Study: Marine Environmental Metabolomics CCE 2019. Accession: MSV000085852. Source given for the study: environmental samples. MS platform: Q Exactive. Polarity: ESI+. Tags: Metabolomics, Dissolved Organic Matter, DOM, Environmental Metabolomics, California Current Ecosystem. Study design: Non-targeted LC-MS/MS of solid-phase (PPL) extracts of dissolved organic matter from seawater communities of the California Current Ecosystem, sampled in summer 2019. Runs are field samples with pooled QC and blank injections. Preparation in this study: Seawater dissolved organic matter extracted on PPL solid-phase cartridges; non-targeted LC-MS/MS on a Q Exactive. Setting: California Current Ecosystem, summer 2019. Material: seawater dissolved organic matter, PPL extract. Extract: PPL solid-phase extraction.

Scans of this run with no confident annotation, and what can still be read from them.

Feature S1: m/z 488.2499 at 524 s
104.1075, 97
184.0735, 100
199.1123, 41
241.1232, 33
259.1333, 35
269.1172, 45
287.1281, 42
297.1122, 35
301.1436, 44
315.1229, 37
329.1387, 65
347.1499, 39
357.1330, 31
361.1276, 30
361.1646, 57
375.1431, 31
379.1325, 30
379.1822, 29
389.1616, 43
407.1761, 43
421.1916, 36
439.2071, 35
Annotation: Fragments with one fitting formula: 104.1075 C5H14NO+. Often a marker: 104.1075 (choline); isomers are possible. Formula: undetermined. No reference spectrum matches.

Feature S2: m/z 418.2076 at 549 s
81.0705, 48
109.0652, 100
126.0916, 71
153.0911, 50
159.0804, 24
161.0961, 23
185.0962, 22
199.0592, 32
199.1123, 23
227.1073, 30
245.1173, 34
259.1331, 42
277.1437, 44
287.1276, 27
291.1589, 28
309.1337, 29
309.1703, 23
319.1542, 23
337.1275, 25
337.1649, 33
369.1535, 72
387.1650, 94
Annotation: Fragments with one fitting formula: 126.0916 C7H12NO+, 109.0652 C7H9O+, 81.0705 C6H9+. Formula: undetermined. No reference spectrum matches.

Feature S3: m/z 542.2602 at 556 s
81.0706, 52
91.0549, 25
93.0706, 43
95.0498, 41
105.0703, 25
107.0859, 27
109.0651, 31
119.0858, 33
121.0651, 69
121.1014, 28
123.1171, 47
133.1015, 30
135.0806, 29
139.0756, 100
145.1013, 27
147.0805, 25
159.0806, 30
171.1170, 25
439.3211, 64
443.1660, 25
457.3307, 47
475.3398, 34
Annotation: Best ion formula, uncertain: C26H40NO11+.
Peak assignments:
  m/z 81.0706 C6H9+
  m/z 91.0549 C7H7+
  m/z 93.0706 C7H9+
  m/z 95.0498 C6H7O+
  m/z 105.0703 C8H9+
  m/z 107.0859 C8H11+
  m/z 109.0651 C7H9O+
  m/z 119.0858 C9H11+
  m/z 121.0651 C8H9O+
  m/z 121.1014 C9H13+
  m/z 123.1171 C9H15+
  m/z 133.1015 C10H13+
  m/z 135.0806 C9H11O+
  m/z 139.0756 C8H11O2+
  m/z 145.1013 C11H13+
  m/z 147.0805 C10H11O+
  m/z 159.0806 C11H11O+
  m/z 171.1170 C13H15+

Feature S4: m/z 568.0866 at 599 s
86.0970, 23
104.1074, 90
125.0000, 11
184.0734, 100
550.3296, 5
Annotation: Fragments with one fitting formula: 104.1074 C5H14NO+, 86.0970 C5H12N+. Often a marker: 104.1074 (choline); isomers are possible. Ranked ion formulas (unconfirmed): C28H19NNaO11+ (score 0.08, explains 92%). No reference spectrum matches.
